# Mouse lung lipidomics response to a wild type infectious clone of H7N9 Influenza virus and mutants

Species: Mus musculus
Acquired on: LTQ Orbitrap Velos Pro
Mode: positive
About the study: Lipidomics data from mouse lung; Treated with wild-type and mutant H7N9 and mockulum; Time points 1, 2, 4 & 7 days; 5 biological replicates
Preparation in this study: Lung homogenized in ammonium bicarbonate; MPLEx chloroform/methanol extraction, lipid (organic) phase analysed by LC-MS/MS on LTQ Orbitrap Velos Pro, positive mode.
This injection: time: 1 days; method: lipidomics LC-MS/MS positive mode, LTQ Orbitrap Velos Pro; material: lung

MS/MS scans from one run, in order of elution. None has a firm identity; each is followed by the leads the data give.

{"spectrum": "S1", "chargeState": "1+", "parentMz": 836.5406, "rtS": 2932, "ions": [[91.054,8.5,"C7H7+"],[93.070,7.5,"C7H9+"],[95.086,13.6,"C7H11+"],[105.070,6.0,"C8H9+"],[107.085,5.8,"C8H11+"],[109.101,9.1,"C8H13+"],[117.070,8.4,"C9H9+"],[119.085,8.2,"C9H11+"],[120.966,6.7],[123.117,6.1,"C9H15+"],[131.085,10.4,"C10H11+"],[133.101,6.0,"C10H13+"],[145.101,5.6,"C11H13+"],[184.073,39.0,"C5H15NO4P+"],[207.998,40.5],[267.268,6.1,"C18H35O+"],[341.305,20.3,"C21H41O3+"],[385.273,6.3],[595.467,6.9,"C32H68O7P+"],[651.533,100.0],[652.602,6.4,"C44H78NO2+"],[748.494,7.2]]}
Call: The ion is C46H79NO10P+.

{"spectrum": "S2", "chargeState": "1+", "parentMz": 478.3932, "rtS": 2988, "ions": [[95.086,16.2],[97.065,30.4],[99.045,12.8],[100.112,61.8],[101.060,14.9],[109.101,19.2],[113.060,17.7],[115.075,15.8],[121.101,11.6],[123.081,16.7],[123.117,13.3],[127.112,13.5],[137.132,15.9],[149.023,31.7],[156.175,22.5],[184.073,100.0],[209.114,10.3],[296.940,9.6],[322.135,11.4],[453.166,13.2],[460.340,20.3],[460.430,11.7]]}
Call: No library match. No confident formula. Fragments with one fitting formula: 156.175 C10H22N+, 137.132 C10H17+, 127.112 C8H15O+, 123.117 C9H15+, 123.081 C8H11O+, 121.101 C9H13+, 115.075 C6H11O2+, 113.060 C6H9O2+, 109.101 C8H13+, 101.060 C5H9O2+, 100.112 C6H14N+, 99.045 C5H7O2+, 97.065 C6H9O+, 95.086 C7H11+.

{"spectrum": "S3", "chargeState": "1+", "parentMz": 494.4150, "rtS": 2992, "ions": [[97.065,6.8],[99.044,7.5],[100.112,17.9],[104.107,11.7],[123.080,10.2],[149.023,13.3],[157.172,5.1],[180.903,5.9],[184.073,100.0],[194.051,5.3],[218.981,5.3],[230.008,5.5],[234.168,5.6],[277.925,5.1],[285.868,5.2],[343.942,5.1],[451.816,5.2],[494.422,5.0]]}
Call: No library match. No confident formula. Fragments with one fitting formula: 104.107 C5H14NO+, 100.112 C6H14N+, 99.044 C5H7O2+, 97.065 C6H9O+.

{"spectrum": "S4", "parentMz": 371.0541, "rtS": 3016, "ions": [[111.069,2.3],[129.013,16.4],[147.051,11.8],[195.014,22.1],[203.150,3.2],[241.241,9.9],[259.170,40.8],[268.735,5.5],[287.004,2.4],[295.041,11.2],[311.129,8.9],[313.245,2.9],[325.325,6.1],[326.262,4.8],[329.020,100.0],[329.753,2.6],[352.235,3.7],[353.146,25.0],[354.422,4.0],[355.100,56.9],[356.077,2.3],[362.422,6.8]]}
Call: Reads as metal adduct ion. A better scan would help confirm this.

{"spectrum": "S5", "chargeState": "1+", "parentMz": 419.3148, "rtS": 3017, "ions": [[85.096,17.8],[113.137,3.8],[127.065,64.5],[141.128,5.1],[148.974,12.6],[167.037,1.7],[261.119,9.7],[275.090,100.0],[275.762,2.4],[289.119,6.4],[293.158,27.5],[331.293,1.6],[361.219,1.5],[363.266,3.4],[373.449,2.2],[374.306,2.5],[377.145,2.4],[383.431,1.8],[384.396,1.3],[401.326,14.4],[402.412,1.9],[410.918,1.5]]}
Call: The ion is C26H43O4+. A better scan would help confirm this. Much of the strong signal is not assigned to this ion.

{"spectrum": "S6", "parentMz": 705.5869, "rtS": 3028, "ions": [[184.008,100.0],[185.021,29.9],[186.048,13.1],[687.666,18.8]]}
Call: The ion is C39H82N2O6P+. A better scan would help confirm this.

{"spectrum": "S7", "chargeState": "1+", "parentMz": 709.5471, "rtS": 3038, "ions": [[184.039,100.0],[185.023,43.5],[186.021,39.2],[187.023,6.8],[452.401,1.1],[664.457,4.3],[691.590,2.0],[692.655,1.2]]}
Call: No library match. Tentative formulas, best first: C37H78N2O8P+ (82% of fragment height).

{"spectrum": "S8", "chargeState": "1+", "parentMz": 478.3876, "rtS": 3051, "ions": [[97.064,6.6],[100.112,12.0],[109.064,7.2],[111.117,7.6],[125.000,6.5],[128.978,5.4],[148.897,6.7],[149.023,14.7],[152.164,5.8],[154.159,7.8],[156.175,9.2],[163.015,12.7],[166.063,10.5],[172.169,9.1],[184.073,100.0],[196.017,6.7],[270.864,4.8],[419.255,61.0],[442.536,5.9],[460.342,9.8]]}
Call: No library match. No confident formula. Fragments with one fitting formula: 156.175 C10H22N+, 154.159 C10H20N+, 111.117 C8H15+, 100.112 C6H14N+.
